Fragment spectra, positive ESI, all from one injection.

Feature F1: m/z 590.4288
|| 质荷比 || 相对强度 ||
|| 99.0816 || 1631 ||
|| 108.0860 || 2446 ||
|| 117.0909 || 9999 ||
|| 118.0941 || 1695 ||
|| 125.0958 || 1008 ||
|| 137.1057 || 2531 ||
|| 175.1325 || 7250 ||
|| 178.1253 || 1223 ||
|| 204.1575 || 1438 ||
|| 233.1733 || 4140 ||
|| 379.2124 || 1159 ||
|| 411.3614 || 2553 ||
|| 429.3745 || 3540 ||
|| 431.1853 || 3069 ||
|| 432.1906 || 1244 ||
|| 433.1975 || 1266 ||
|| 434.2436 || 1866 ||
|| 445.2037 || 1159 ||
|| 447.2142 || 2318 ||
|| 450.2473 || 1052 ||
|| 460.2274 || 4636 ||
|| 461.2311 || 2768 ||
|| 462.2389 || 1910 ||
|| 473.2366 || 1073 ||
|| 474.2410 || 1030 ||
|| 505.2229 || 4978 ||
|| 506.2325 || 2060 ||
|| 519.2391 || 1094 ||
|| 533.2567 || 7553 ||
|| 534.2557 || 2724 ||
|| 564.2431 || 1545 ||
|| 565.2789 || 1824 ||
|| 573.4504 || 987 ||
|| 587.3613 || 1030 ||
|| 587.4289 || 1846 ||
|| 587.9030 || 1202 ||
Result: Fragments with one fitting formula: 125.0958 C8H13O+, 117.0909 C6H13O2+. Observed at 7.4 min.

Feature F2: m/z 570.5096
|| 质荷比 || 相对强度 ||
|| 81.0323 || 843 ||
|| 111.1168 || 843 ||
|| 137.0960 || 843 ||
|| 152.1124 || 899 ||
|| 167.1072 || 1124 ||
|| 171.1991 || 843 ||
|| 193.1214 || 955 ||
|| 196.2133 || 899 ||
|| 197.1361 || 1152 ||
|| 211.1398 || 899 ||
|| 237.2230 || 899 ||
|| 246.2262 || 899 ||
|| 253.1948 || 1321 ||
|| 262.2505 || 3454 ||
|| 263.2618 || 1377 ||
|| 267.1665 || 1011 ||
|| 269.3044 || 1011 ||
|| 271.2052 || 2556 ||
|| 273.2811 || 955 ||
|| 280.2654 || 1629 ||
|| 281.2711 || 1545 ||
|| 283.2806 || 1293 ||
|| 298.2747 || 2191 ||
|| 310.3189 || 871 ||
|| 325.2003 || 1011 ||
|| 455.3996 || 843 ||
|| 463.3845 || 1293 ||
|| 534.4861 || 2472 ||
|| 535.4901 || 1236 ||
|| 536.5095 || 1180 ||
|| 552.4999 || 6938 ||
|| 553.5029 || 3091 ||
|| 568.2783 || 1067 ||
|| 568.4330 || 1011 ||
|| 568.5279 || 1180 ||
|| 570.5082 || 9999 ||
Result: Likely the lipid Cer 34:1;O4 (C34H67NO5, [M+H]+). Observed at 8.8 min.

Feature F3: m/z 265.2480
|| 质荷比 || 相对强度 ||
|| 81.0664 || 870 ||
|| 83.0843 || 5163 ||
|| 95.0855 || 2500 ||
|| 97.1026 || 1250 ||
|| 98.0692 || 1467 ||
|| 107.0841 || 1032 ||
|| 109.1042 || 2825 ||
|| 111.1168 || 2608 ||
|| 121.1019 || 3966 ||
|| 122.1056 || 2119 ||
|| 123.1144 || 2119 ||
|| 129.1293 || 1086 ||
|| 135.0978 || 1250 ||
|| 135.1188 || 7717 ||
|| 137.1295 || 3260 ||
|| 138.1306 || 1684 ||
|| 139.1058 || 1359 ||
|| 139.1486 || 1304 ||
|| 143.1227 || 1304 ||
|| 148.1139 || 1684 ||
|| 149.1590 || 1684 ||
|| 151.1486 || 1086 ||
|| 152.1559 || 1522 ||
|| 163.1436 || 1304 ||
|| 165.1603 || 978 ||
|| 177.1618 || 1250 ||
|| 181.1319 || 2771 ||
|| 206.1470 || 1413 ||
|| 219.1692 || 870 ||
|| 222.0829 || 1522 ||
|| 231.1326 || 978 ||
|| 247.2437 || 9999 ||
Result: Fragments with one fitting formula: 163.1436 C7H19N2O2+. Observed at 7.3 min.

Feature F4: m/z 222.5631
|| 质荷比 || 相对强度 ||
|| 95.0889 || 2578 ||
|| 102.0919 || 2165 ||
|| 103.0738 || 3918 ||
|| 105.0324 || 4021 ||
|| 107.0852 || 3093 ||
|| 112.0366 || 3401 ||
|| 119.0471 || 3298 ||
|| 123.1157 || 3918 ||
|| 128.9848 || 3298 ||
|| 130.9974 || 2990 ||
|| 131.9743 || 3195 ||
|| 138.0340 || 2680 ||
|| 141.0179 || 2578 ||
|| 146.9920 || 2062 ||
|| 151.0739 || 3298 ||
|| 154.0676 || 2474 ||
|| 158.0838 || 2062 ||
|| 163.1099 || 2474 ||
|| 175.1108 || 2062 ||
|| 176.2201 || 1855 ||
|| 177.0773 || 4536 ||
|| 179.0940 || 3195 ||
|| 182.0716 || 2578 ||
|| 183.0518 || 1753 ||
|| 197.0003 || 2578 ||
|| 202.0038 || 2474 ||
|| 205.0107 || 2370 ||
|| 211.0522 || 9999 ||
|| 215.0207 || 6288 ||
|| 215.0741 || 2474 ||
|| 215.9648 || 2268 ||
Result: Unassigned. Observed at 1.9 min.

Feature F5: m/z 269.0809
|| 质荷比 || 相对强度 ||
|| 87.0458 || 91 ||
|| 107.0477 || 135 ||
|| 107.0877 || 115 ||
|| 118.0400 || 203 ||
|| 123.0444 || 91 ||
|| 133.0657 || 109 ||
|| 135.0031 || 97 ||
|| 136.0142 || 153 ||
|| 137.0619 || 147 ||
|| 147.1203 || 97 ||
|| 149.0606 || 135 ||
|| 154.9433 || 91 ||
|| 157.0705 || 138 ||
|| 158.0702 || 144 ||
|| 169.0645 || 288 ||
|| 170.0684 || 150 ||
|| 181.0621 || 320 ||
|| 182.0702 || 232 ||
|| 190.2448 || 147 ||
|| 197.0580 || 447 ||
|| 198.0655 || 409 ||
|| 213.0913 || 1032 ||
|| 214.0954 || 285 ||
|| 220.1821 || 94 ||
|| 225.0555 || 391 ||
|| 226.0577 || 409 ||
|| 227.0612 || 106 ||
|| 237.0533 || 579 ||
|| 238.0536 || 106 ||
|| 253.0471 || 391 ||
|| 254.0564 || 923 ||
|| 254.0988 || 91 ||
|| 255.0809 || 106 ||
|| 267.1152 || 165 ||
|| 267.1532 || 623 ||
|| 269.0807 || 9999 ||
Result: [M+H]+ of C16H12O4; probably Formononetin, COc1ccc(-c2coc3cc(O)ccc3c2=O)cc1 or a near isomer. Observed at 4.1 min.

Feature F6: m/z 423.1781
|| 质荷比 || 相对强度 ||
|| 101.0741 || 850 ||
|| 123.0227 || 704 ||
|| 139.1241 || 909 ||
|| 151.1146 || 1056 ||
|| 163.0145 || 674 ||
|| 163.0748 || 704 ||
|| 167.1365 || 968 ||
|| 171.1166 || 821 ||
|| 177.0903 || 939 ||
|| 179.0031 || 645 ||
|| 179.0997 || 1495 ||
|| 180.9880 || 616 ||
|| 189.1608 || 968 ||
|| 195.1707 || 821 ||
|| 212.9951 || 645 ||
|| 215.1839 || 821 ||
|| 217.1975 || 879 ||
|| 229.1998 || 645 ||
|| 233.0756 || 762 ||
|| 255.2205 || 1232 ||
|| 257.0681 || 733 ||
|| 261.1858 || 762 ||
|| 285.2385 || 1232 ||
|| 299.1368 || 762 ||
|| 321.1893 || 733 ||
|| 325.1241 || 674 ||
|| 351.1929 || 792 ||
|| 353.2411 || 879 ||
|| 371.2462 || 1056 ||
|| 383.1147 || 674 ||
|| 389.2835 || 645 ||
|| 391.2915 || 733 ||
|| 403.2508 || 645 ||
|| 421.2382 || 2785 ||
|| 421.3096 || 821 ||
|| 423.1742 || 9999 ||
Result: Fragments with one fitting formula: 171.1166 C13H15+. Observed at 5.2 min.

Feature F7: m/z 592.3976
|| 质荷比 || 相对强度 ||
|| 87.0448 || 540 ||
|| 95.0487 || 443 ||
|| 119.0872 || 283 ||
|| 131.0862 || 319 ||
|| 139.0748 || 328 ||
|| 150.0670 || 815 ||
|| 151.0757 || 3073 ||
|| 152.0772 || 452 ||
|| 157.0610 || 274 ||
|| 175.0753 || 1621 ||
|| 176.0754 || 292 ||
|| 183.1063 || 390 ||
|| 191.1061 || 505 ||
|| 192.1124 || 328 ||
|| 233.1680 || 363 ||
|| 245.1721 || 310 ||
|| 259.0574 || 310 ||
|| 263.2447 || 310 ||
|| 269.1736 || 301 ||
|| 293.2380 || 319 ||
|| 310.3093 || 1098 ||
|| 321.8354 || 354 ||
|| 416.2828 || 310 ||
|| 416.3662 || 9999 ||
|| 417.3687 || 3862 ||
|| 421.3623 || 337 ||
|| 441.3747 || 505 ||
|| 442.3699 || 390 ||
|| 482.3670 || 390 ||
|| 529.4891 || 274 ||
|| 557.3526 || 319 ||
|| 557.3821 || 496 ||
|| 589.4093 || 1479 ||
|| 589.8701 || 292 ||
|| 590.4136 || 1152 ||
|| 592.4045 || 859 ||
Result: Precursor loses C6H8O6 to 416.3662. Fragments with one fitting formula: 151.0757 C9H11O2+. Observed at 8.1 min.

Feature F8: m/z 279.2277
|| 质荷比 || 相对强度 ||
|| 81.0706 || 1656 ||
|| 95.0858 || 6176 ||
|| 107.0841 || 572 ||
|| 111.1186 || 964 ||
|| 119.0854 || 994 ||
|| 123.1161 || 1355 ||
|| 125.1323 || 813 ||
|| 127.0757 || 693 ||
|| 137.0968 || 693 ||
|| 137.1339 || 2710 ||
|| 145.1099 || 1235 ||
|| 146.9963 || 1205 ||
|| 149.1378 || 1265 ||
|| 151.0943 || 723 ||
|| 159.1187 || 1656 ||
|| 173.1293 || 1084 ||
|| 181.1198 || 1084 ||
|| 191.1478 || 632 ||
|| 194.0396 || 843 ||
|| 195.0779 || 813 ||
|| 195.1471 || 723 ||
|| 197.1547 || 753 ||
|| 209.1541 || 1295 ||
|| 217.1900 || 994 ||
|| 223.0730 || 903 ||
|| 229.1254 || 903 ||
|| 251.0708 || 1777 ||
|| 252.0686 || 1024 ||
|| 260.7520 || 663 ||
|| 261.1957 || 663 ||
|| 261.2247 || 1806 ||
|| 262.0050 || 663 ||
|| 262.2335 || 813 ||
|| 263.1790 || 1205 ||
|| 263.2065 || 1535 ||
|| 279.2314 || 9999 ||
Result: Fragments with one fitting formula: 125.1323 C9H17+. Observed at 5.7 min.

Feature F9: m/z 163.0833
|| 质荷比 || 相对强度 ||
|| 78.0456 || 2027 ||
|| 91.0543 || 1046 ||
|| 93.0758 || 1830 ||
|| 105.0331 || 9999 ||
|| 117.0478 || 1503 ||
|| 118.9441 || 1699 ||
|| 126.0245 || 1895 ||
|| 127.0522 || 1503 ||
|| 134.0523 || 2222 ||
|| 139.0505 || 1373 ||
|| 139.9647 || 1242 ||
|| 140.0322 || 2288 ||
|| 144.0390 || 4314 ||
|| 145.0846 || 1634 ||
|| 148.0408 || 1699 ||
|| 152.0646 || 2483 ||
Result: No annotation. Observed at 0.8 min.

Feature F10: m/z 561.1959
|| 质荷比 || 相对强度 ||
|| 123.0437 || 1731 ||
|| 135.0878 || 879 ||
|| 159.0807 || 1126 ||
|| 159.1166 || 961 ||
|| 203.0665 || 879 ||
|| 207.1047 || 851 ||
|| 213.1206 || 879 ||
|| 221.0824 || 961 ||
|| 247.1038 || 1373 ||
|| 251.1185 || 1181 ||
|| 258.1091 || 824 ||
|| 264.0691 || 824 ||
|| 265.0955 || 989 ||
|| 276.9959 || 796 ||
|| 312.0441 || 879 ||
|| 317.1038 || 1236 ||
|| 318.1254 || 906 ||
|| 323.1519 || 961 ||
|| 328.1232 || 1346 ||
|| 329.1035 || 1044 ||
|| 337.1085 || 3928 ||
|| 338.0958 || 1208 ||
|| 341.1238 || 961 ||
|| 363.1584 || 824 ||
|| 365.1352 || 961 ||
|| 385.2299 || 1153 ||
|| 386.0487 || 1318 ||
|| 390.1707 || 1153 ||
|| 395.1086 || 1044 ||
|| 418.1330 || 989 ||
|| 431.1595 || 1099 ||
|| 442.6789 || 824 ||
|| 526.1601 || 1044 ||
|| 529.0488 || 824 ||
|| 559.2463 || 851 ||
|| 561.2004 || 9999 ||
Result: Precursor loses H2O + NH3 to 526.1601. Fragments with one fitting formula: 159.1166 C12H15+, 123.0437 C7H7O2+. Observed at 2.3 min.

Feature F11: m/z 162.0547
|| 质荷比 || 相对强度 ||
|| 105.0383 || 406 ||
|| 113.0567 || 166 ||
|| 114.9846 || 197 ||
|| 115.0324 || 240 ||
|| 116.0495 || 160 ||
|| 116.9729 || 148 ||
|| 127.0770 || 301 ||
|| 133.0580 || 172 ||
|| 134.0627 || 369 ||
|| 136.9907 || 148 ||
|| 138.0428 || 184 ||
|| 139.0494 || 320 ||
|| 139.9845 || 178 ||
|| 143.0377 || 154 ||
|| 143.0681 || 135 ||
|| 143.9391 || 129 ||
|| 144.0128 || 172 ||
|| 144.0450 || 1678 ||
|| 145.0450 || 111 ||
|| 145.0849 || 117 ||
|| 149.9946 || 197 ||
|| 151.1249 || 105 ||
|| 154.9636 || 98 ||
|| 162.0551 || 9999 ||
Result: Likely formula C9H7NO2 ([M+H]+, ion C9H8NO2+). Observed at 0.7 min.

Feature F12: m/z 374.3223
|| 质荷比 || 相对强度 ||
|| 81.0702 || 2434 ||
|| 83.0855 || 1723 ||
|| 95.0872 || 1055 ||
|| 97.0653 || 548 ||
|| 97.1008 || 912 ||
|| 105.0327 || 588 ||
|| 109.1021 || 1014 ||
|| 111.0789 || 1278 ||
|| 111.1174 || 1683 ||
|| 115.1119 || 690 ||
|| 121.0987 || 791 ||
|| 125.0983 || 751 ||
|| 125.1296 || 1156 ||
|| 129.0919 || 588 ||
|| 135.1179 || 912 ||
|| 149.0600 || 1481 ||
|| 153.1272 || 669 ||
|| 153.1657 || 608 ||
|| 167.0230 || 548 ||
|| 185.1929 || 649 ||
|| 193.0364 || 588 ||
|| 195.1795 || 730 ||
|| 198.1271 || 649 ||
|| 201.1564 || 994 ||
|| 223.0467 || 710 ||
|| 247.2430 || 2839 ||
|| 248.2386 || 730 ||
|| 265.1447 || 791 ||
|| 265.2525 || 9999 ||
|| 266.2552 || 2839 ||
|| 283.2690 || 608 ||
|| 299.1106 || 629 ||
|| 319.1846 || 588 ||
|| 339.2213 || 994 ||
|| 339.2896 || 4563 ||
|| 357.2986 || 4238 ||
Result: Fragments with one fitting formula: 115.1119 C7H15O+, 111.1174 C8H15+, 97.1008 C7H13+, 83.0855 C6H11+, 81.0702 C6H9+. Observed at 7.3 min.

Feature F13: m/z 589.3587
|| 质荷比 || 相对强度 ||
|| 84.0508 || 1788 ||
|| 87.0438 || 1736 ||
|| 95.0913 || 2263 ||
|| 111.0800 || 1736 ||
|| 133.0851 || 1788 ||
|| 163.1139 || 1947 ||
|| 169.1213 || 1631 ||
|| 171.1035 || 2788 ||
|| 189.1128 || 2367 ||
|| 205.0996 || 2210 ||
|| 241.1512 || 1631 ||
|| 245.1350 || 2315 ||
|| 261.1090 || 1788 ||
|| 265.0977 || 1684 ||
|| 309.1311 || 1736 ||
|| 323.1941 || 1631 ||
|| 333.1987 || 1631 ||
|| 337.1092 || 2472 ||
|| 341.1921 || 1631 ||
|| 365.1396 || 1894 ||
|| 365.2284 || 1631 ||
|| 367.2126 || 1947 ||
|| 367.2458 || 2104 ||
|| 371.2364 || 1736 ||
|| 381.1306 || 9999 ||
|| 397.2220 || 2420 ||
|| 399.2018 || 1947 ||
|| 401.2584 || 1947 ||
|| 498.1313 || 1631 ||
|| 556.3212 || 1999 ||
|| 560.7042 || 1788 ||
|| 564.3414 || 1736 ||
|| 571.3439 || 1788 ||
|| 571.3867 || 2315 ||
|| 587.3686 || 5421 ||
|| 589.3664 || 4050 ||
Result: Fragments with one fitting formula: 87.0438 C4H7O2+. Observed at 5.2 min.

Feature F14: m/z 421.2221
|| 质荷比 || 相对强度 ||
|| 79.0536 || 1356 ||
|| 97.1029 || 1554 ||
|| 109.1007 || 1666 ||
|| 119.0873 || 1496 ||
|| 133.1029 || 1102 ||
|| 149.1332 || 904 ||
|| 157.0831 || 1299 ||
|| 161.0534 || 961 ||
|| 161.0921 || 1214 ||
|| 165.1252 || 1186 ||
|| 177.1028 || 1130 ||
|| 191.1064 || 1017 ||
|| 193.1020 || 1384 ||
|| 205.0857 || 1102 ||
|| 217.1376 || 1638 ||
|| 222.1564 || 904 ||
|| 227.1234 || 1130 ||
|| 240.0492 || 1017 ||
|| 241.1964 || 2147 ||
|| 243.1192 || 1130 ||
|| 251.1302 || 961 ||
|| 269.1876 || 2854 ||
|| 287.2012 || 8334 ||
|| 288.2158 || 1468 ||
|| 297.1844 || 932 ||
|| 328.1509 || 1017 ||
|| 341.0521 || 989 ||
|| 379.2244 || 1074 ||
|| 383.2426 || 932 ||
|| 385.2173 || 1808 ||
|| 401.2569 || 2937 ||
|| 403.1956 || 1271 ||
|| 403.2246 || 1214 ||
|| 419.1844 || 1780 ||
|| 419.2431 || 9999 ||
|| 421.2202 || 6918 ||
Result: Fragments with one fitting formula: 161.0921 C6H13N2O3+, 109.1007 C8H13+, 79.0536 C6H7+. Observed at 4.2 min.

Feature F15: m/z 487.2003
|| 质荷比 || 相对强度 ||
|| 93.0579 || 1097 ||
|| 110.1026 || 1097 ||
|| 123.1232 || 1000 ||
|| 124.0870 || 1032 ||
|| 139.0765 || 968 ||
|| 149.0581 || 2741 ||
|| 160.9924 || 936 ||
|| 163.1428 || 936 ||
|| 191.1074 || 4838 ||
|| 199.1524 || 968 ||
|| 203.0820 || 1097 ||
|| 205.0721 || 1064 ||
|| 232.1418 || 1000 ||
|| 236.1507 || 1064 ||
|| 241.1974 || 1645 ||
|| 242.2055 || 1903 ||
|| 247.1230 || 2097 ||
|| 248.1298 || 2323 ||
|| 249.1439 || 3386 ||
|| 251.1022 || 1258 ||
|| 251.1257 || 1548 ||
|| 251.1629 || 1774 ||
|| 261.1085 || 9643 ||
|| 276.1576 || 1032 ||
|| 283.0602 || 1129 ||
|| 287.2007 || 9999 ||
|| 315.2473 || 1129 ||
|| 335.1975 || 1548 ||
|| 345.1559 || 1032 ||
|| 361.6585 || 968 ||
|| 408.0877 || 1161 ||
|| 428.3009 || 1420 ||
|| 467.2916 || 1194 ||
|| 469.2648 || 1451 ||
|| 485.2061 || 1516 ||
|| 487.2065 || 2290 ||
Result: Fragments with one fitting formula: 124.0870 C6H10N3+. Observed at 3.9 min.

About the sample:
Sample origin: Homo sapiens
Mass spectrometer: maXis
Preparation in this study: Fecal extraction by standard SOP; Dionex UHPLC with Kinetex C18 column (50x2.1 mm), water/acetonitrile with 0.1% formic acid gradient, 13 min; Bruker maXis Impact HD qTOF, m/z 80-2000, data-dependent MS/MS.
Material: feces
Study: Danone fermentation study
